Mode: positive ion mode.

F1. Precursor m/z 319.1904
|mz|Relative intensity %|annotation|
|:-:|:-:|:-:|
|319.1899|100|precursor|
|301.1888|17||
|301.1580|39||
|273.1888|17||
|272.2091|13||
|255.1778|32||
|254.1983|12||
|237.1638|13|C18H21+ loss of CH6O4|
|228.1974|12||
|213.1672|14||
|166.0862|19||
|159.1166|13|C12H15+|
|149.0964|17|C10H13O+|
|148.0755|17||
|147.1170|18|C11H15+|
|145.1014|15|C11H13+|
|137.0963|21|C9H13O+|
|133.1012|15|C10H13+|
|131.0858|22|C10H11+|
|121.1013|26|C9H13+|
|119.0857|29|C9H11+|
|109.1013|30|C8H13+|
|107.0856|21|C8H11+|
|105.0699|18|C8H9+|
|95.0855|21|C7H11+|
|93.0699|14|C7H9+|
|91.0542|24|C7H7+|
|81.0701|21|C6H9+|
Call: Best ion formula, uncertain: C19H27O4+. tR 216 s.

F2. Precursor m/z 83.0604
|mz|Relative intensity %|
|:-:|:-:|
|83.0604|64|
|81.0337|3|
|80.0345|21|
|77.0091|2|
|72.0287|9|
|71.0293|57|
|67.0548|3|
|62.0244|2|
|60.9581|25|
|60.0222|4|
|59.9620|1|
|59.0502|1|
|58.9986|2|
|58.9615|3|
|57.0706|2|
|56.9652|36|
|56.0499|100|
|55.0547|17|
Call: Composition C4H7N2+; not identified further. This scan alone may not settle the call. tR 217 s.

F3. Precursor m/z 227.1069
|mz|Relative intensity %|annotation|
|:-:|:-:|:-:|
|227.1067|100|precursor|
|212.0833|8|C14H12O2+•|
|209.0970|3|C15H13O+ loss of H2O|
|195.0806|6|C14H11O+ loss of CH4O|
|194.0728|6|C14H10O+•|
|181.1036|3||
|177.0722|3||
|170.0778|2||
|167.0878|12||
|167.0724|4||
|166.0779|3||
|150.0632|4||
|149.0598|32|C9H9O2+ loss of C6H6|
|143.0856|11|C11H11+ loss of C4H4O2|
|141.0699|3|C11H9+ loss of C4H6O2|
|135.0442|9|C8H7O2+ loss of C7H8|
|131.0856|9|C10H11+ loss of C5H4O2|
|129.0700|9|C10H9+ loss of C5H6O2|
|123.0442|7|C7H7O2+|
|121.0649|21|C8H9O+|
|118.0733|5||
|117.0699|45|C9H9+|
|115.0542|4|C9H7+|
|107.0492|4|C7H7O+|
|105.0699|6|C8H9+|
|103.0542|7|C8H7+|
|97.0284|5|C5H5O2+|
|91.0542|24|C7H7+|
Call: Tentatively Pinosylvin methyl ether, COc1cc(O)cc(C=Cc2ccccc2)c1 (C15H14O2, [M+H]+). tR 217 s.
Ranked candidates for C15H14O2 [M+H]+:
Pinosylvin methyl ether, COc1cc(O)cc(C=Cc2ccccc2)c1 (0.65)
C=C1C(OC)=CC(=O)C1C=Cc1ccccc1 (0.04)
5-methoxy-2-[(E)-2-phenylethenyl]phenol, COc1ccc(C=Cc2ccccc2)c(O)c1 (0.03)
not listed (0.28)

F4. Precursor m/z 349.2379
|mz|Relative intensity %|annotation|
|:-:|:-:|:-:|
|332.2350|35||
|331.2320|100||
|331.1933|49||
|313.2147|92|C21H29O2+ loss of 2 H2O|
|303.1957|59|C19H27O3+ loss of C2H6O|
|287.1994|54|C19H27O2+ loss of C2H6O2|
|285.1888|73||
|269.1894|43|C19H25O+ loss of C2H8O3|
|267.2143|35||
|217.1584|51|C15H21O+|
|199.1485|40|C15H19+|
|175.1482|43|C13H19+|
|161.1324|74|C12H17+|
|159.1167|49|C12H15+|
|149.1325|53|C11H17+|
|147.1169|61|C11H15+|
|145.1012|41|C11H13+|
|135.1170|38|C10H15+|
|133.1013|48|C10H13+|
|126.0221|74||
|121.1013|43|C9H13+|
|119.0857|42|C9H11+|
|109.1012|54|C8H13+|
|107.0855|54|C8H11+|
|107.0491|60|C7H7O+|
|95.0854|49|C7H11+|
|81.0700|71|C6H9+|
|59.0496|36|C3H7O+|
Call: Ion C21H33O4+, likely [M+H]+ of C21H32O4; structure open. tR 218 s.
Ranked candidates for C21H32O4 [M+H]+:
Alfadolone, CC12CC(=O)C3C(CCC4CC(O)CCC43C)C1CCC2C(=O)CO (0.38)
CC(=O)C1(O)CCC2C3CCC4CC(O)CCC4(C)C3C(=O)CC21C (0.10)
not listed (0.52)

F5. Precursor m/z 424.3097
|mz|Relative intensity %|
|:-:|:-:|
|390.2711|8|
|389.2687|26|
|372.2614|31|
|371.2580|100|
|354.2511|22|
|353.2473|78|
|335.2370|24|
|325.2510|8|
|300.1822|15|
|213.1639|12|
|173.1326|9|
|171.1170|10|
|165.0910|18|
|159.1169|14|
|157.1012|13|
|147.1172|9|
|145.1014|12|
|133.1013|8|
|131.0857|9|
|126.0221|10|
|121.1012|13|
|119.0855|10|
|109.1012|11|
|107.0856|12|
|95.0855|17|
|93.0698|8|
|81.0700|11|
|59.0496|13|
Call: Low-mass fragments fit 173.1326 C13H17+, 171.1170 C13H15+, 159.1169 C12H15+, 157.1012 C12H13+, 147.1172 C11H15+, 145.1014 C11H13+, 133.1013 C10H13+, 131.0857 C10H11+, 121.1012 C9H13+, 119.0855 C9H11+, 109.1012 C8H13+, 107.0856 C8H11+, 95.0855 C7H11+, 93.0698 C7H9+, 81.0700 C6H9+, 59.0496 C3H7O+. tR 220 s.

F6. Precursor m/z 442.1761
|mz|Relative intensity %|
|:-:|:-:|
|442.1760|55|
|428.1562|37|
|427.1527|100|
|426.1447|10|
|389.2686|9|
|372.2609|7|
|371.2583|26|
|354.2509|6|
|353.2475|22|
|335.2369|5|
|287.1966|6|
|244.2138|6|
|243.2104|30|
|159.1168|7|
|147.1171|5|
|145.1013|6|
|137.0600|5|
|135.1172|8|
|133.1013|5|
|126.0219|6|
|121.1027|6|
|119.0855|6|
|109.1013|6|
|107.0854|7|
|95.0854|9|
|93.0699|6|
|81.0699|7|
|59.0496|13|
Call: Low-mass fragments fit 159.1168 C12H15+, 147.1171 C11H15+, 145.1013 C11H13+, 135.1172 C10H15+, 133.1013 C10H13+, 119.0855 C9H11+, 109.1013 C8H13+, 107.0854 C8H11+, 95.0854 C7H11+, 93.0699 C7H9+, 81.0699 C6H9+, 59.0496 C3H7O+. tR 221 s.

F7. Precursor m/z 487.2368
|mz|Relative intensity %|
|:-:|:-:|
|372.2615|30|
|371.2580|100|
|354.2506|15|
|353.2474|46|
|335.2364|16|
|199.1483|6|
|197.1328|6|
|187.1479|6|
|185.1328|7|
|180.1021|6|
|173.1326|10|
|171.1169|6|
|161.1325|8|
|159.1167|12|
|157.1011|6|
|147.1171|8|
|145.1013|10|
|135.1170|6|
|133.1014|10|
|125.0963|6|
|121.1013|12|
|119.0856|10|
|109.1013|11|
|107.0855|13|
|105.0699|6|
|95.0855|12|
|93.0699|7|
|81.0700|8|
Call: Ion C24H39O8S+, likely [M+H]+ of C24H38O8S; structure open. tR 222 s.

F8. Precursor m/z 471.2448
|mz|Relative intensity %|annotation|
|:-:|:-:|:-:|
|373.2737|15|C24H37O3+ loss of H2O4S|
|356.2665|30||
|355.2629|100||
|337.2521|35||
|302.1570|32||
|301.1537|71||
|213.1640|21|C16H21+|
|199.1484|22|C15H19+|
|187.1483|19|C14H19+|
|185.1327|16|C14H17+|
|175.1482|17|C13H19+|
|173.1324|29|C13H17+|
|171.1169|15|C13H15+|
|161.1324|29|C12H17+|
|159.1168|41|C12H15+|
|147.1169|32|C11H15+|
|145.1014|31|C11H13+|
|135.1169|25|C10H15+|
|133.1013|33|C10H13+|
|131.0858|17|C10H11+|
|121.1013|31|C9H13+|
|119.0857|27|C9H11+|
|109.1012|27|C8H13+|
|107.0856|32|C8H11+|
|105.0699|27|C8H9+|
|95.0855|39|C7H11+|
|93.0699|23|C7H9+|
|81.0700|28|C6H9+|
Call: Best ion formula, uncertain: C24H39O7S+. tR 222 s.

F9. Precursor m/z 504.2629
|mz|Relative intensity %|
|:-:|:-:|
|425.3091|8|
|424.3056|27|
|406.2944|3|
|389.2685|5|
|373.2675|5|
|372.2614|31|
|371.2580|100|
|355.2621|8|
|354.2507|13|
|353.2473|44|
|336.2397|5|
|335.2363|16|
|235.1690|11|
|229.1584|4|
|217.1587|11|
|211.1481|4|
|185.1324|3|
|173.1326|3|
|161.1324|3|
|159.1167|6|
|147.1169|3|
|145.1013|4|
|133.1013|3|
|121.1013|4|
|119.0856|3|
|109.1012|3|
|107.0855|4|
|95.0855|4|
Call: Best ion formula, uncertain: C24H42NO8S+. tR 222 s.

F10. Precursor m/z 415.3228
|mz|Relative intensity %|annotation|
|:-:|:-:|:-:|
|415.3221|59|precursor|
|397.3125|23|C27H41O2+ loss of H2O|
|291.1056|22||
|290.1017|100||
|271.2051|23|C19H27O+|
|229.1586|19|C16H21O+|
|173.1326|15|C13H17+|
|161.1326|29|C12H17+|
|159.1170|30|C12H15+|
|157.1014|14|C12H13+|
|149.1327|14|C11H17+|
|147.1171|23|C11H15+|
|145.1014|20|C11H13+|
|135.1170|18|C10H15+|
|133.1014|31|C10H13+|
|123.1185|13||
|123.0820|15||
|121.1028|22||
|119.0857|24|C9H11+|
|109.1013|38|C8H13+|
|107.0856|31|C8H11+|
|105.0699|19|C8H9+|
|99.0805|13|C6H11O+|
|95.0856|31|C7H11+|
|93.0699|19|C7H9+|
|81.0700|36|C6H9+|
|69.0702|15|C5H9+|
|67.0545|17|C5H7+|
Call: Composition C27H43O3+; not identified further. This scan alone may not settle the call. tR 223 s.

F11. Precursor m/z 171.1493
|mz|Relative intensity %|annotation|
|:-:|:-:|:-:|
|171.1492|100|precursor|
|156.0948|2||
|150.0143|21||
|148.9771|13||
|143.0857|11||
|131.0873|5||
|130.9684|6||
|129.0713|3||
|126.0923|4||
|125.0972|2||
|122.0192|10||
|111.0453|5||
|109.1024|8||
|107.9513|3||
|107.0867|2||
|97.1015|8|C7H13+ loss of C2H6N2O|
|95.0864|4|C7H11+ loss of C2H8N2O|
|93.0707|3||
|90.0750|4||
|89.0710|100|C3H9N2O+ loss of C6H10|
|86.0972|2||
|83.0857|21|C6H11+ loss of C3H8N2O|
|81.0708|4|C6H9+ loss of C3H10N2O|
|79.0550|2||
|72.0446|65|C3H6NO+ loss of C6H13N|
|69.0702|11|C5H9+|
|67.0551|6|C5H7+|
|55.0547|15|C4H7+|
Call: Tentatively 3-Cyclohexyl-1,1-dimethylurea, CN(C)C(=O)NC1CCCCC1 (C9H18N2O, [M+H]+). tR 223 s.
Ranked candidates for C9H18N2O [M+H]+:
3-Cyclohexyl-1,1-dimethylurea, CN(C)C(=O)NC1CCCCC1 (0.61)
not listed (0.39)

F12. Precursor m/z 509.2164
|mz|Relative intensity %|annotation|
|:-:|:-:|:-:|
|430.2645|17||
|429.2615|52|C24H38NaO5+ loss of SO3|
|413.2634|6||
|412.2541|31||
|411.2508|100|C24H36NaO4+ loss of H2O4S|
|180.1020|4||
|177.1296|4||
|173.1349|5|C10H21S+|
|159.1168|6|C12H15+|
|149.1326|4|C11H17+|
|147.1170|6|C11H15+|
|145.1016|6|C11H13+|
|135.1169|6|C10H15+|
|133.1016|7|C10H13+|
|126.0221|14||
|125.0964|5|C8H13O+|
|123.1176|4|C9H15+|
|123.0819|4||
|121.1012|7|C9H13+|
|119.0858|7|C9H11+|
|109.1013|11|C8H13+|
|107.0856|10|C8H11+|
|105.0697|4|C8H9+|
|95.0855|10|C7H11+|
|93.0699|5|C7H9+|
|86.0965|5||
|85.0649|4||
|81.0700|8|C6H9+|
Call: Ion C24H38NaO8S+, likely [M+Na]+ of C24H38O8S; structure open. Class: Steroids and steroid derivatives. This scan alone may not settle the call. tR 223 s.

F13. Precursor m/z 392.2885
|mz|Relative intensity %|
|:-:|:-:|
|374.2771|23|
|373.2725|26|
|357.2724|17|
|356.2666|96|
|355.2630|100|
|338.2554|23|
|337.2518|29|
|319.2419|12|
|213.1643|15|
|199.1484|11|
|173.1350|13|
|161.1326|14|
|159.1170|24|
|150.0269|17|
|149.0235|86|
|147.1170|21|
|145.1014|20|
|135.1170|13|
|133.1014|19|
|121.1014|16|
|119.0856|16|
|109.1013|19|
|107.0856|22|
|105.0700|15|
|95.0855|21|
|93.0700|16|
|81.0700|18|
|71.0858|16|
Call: Composition C24H39O4+; not identified further. The selected precursor is its M+1 isotope peak. tR 224 s.

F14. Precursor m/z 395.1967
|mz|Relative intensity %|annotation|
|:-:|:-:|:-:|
|395.1965|41|precursor|
|273.1304|13||
|272.1264|75|C16H18NO3+|
|271.1197|100|C16H17NO3+•|
|270.1119|5|C16H16NO3+|
|255.0888|1||
|254.1170|3||
|227.1267|2||
|226.1224|8|C15H16NO+|
|213.1105|1||
|212.1069|6|C14H14NO+|
|198.0913|5|C13H12NO+|
|125.0792|1||
|124.0758|17|C7H10NO+|
|121.0896|2||
|120.0808|7|C8H10N+|
|109.1012|1||
|107.0491|2||
|96.0806|1||
|81.0699|1||
Call: Best ion formula, uncertain: C23H27N2O4+. tR 224 s.

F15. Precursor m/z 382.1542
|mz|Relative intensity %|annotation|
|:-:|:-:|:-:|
|382.1544|43|precursor|
|347.1853|5||
|329.1743|2||
|319.1902|3||
|301.1794|7||
|285.1855|2||
|283.1686|5||
|273.1845|4||
|255.1740|2||
|252.1069|3||
|251.1143|16||
|250.1118|100|C11H16N5S+|
|195.0531|3||
|194.0498|33|C7H8N5S+|
|184.0456|2||
|183.0530|4||
|182.0497|64|C6H8N5S+|
|167.1068|2||
|159.1168|2||
|147.1169|2||
|145.1015|2||
|121.1013|3||
|119.0857|2||
|109.1014|2||
|107.0856|3||
|95.0856|2||
|81.0700|2||
|69.0701|3||
Call: [M+H]+ of C16H23N5O4S, probably CSc1nc(NCC=C(C)C)c2ncn(C3OC(CO)C(O)C3O)c2n1. Class: Purine nucleosides. tR 224 s.
Ranked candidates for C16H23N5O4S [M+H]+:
CSc1nc(NCC=C(C)C)c2ncn(C3OC(CO)C(O)C3O)c2n1 (0.73)
not listed (0.27)

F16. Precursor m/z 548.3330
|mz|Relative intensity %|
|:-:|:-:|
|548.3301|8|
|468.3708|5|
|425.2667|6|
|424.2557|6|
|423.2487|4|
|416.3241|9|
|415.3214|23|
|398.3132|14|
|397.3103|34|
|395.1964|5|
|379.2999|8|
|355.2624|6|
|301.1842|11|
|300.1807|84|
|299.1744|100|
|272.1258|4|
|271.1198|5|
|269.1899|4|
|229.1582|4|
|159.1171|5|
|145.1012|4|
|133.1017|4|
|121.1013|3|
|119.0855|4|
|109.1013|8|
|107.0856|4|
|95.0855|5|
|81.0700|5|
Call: Low-mass fragments fit 109.1013 C8H13+, 95.0855 C7H11+. tR 225 s.

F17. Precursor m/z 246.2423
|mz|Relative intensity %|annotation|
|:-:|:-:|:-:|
|246.2425|100|precursor|
|229.2373|1||
|228.2321|5|C14H30NO+ loss of H2O|
|228.0510|1||
|224.1277|1||
|201.1669|1||
|187.1505|1||
|153.0568|3||
|147.1188|1||
|133.1026|1||
|131.0867|1||
|124.0871|16||
|119.0866|1||
|109.1027|1||
|107.0491|3||
|106.0863|6||
|102.0914|2||
|95.0864|1|C7H11+|
|88.0757|8||
|81.0707|1|C6H9+|
|71.0863|1|C5H11+|
|70.0654|4||
|57.0703|2|C4H9+|
Call: Composition C14H32NO2+; not identified further. Class: Fatty Acyls. tR 225 s.

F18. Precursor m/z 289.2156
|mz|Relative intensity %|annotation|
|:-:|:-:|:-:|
|289.2151|46|precursor|
|271.2050|38|C19H27O+ loss of H2O|
|255.2105|23||
|253.1954|23|C19H25+ loss of 2 H2O|
|229.1948|28|C17H25+ loss of C2H4O2|
|227.1429|20|C16H19O+ loss of C3H10O|
|219.1382|24|C14H19O2+ loss of C5H10|
|207.1413|39||
|201.1278|45|C14H17O+ loss of C5H12O|
|189.1275|88|C13H17O+|
|171.1170|17|C13H15+|
|166.0862|100||
|159.1169|23|C12H15+|
|149.1327|25|C11H17+|
|147.1170|45|C11H15+|
|145.1015|25|C11H13+|
|135.1170|21|C10H15+|
|133.1030|21||
|131.0857|20|C10H11+|
|121.1011|21|C9H13+|
|119.0856|25|C9H11+|
|111.1170|25|C8H15+|
|109.1012|25|C8H13+|
|107.0855|27|C8H11+|
|105.0700|29|C8H9+|
|95.0855|36|C7H11+|
|93.0699|42|C7H9+|
|81.0700|34|C6H9+|
Call: Composition C19H29O2+; not identified further. This scan alone may not settle the call. tR 225 s.

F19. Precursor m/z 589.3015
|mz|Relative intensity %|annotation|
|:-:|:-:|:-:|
|589.3016|34|precursor|
|467.2361|6||
|466.2325|80|C26H32N3O5+|
|465.2241|81|C26H31N3O5+•|
|464.2183|100|C26H30N3O5+|
|448.2192|3||
|447.2155|7|C28H31O5+|
|422.2398|6||
|421.2357|18||
|407.2158|7||
|406.2120|29|C24H28N3O3+|
|405.2046|9||
|393.2000|5||
|392.1966|16|C23H26N3O3+|
|349.2099|13||
|348.2067|44|C22H26N3O+|
|347.1945|12||
|346.1912|41|C22H24N3O+|
|343.1649|16|C19H23N2O4+|
|334.1865|5||
|333.1828|22||
|301.1537|11|C17H21N2O3+|
|300.1417|3||
|299.1381|62|C17H19N2O3+|
|297.1223|2||
|211.1230|3||
|180.1019|3||
|121.0888|3||
Call: Ion C33H41N4O6+, likely [M+H]+ of C33H40N4O6; structure open. tR 226 s.
Ranked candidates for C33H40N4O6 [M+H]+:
CC=C1C(=CC2=NC(=Cc3[nH]c(CC4NC(=O)C(CC)=C4C)c(C)c3CCC(=O)O)C(CCC(=O)O)=C2C)NC(=O)C1C (in silico) (0.13)
not listed (0.87)

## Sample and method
Sample origin: Mus musculus
Mass spectrometer: Q-Exactive
Preparation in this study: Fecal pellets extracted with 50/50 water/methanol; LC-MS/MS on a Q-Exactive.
Genotype: LDLR knockout
Time: collection 10
Dose: 8 weeks
Latitude and longitude as deposited: 32.84 N, 117.26 W
Setting: In chamber
Material: feces
Cage: 2
Treatment: intermittent hypoxia (IHH)
Extract: 50/50 water/methanol
Medium: high-fat diet
Study: Mouse Fecal Metabolites
MassIVE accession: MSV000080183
